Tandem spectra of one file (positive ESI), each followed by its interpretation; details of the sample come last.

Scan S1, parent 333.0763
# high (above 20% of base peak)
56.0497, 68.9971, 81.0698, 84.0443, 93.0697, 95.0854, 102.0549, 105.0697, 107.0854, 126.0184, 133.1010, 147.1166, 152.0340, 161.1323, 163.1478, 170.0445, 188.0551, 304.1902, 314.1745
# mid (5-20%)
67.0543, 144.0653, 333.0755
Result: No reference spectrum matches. No formula scored well. By mass alone: 144.0653 C6H10NO3+, 126.0184 C5H4NO3+, 107.0854 C8H11+, 105.0697 C8H9+, 102.0549 C4H8NO2+, 95.0854 C7H11+, 93.0697 C7H9+, 84.0443 C4H6NO+, 81.0698 C6H9+, 67.0543 C5H7+, 56.0497 C3H6N+. Often a marker: 84.0443 (glutamate or glutamine fragment); isomers are possible. It comes off at 8.6 min.

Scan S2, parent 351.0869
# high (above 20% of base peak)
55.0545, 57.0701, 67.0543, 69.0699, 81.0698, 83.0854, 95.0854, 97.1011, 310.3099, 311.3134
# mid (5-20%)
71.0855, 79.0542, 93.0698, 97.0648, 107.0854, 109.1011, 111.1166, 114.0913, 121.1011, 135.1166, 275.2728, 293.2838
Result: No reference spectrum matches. No formula scored well. By mass alone: 135.1166 C10H15+, 121.1011 C9H13+, 111.1166 C8H15+, 109.1011 C8H13+, 107.0854 C8H11+, 97.1011 C7H13+, 95.0854 C7H11+, 93.0698 C7H9+, 83.0854 C6H11+, 81.0698 C6H9+, 79.0542 C6H7+, 71.0855 C5H11+, 69.0699 C5H9+, 67.0543 C5H7+, 57.0701 C4H9+, 55.0545 C4H7+. It comes off at 8.6 min.

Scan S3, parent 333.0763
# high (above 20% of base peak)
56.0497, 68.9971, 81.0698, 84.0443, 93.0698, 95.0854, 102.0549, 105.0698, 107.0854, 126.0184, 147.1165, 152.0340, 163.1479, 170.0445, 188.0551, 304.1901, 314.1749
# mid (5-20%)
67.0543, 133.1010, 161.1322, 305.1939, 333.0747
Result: Tentative composition C20H13O5+. The call may need more than this one scan. Some main peaks are unassigned, so the spectrum may be mixed. It comes off at 8.6 min.

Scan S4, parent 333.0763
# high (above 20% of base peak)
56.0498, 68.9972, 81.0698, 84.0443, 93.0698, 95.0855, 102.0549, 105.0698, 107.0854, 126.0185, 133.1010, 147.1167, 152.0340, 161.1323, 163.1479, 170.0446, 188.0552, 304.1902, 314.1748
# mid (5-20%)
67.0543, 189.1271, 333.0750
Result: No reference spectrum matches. No formula scored well. By mass alone: 126.0185 C5H4NO3+, 107.0854 C8H11+, 105.0698 C8H9+, 102.0549 C4H8NO2+, 95.0855 C7H11+, 93.0698 C7H9+, 84.0443 C4H6NO+, 81.0698 C6H9+, 67.0543 C5H7+, 56.0498 C3H6N+. Often a marker: 84.0443 (glutamate or glutamine fragment); isomers are possible. It comes off at 8.6 min.

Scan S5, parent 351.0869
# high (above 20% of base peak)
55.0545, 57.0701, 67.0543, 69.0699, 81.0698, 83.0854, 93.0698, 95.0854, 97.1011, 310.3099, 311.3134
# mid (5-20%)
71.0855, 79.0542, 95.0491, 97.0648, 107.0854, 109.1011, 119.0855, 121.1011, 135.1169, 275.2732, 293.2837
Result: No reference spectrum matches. No formula scored well. By mass alone: 135.1169 C10H15+, 121.1011 C9H13+, 119.0855 C9H11+, 109.1011 C8H13+, 107.0854 C8H11+, 97.1011 C7H13+, 95.0854 C7H11+, 93.0698 C7H9+, 83.0854 C6H11+, 81.0698 C6H9+, 79.0542 C6H7+, 71.0855 C5H11+, 69.0699 C5H9+, 67.0543 C5H7+, 57.0701 C4H9+, 55.0545 C4H7+. It comes off at 8.6 min.

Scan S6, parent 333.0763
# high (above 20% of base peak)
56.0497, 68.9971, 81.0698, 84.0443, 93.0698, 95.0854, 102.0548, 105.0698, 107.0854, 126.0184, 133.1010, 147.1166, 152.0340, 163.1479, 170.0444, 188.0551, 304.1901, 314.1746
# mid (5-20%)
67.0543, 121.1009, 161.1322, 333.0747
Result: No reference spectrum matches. No formula scored well. By mass alone: 126.0184 C5H4NO3+, 121.1009 C9H13+, 107.0854 C8H11+, 105.0698 C8H9+, 102.0548 C4H8NO2+, 95.0854 C7H11+, 93.0698 C7H9+, 84.0443 C4H6NO+, 81.0698 C6H9+, 67.0543 C5H7+, 56.0497 C3H6N+. Often a marker: 84.0443 (glutamate or glutamine fragment); isomers are possible. It comes off at 8.6 min.

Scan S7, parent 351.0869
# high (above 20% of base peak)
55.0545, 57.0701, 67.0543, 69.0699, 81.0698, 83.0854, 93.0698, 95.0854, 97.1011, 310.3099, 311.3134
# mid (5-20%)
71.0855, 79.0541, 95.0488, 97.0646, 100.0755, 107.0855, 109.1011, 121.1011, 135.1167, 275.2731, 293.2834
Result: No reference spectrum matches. No formula scored well. By mass alone: 135.1167 C10H15+, 121.1011 C9H13+, 109.1011 C8H13+, 107.0855 C8H11+, 97.1011 C7H13+, 95.0854 C7H11+, 93.0698 C7H9+, 83.0854 C6H11+, 81.0698 C6H9+, 79.0541 C6H7+, 71.0855 C5H11+, 69.0699 C5H9+, 67.0543 C5H7+, 57.0701 C4H9+, 55.0545 C4H7+. It comes off at 8.6 min.

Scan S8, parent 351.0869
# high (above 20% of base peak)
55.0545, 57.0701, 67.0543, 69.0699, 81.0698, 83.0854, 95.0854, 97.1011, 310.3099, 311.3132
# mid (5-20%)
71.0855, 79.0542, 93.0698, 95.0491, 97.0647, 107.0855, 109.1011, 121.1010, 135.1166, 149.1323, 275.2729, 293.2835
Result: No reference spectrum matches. No formula scored well. By mass alone: 149.1323 C11H17+, 135.1166 C10H15+, 121.1010 C9H13+, 109.1011 C8H13+, 107.0855 C8H11+, 97.1011 C7H13+, 95.0854 C7H11+, 93.0698 C7H9+, 83.0854 C6H11+, 81.0698 C6H9+, 79.0542 C6H7+, 71.0855 C5H11+, 69.0699 C5H9+, 67.0543 C5H7+, 57.0701 C4H9+, 55.0545 C4H7+. It comes off at 8.6 min.

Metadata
MS platform: Q Exactive
Run type: pooled QC
Method: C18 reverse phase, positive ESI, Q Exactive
Study: Chemical and Genetic Fungal Diversity
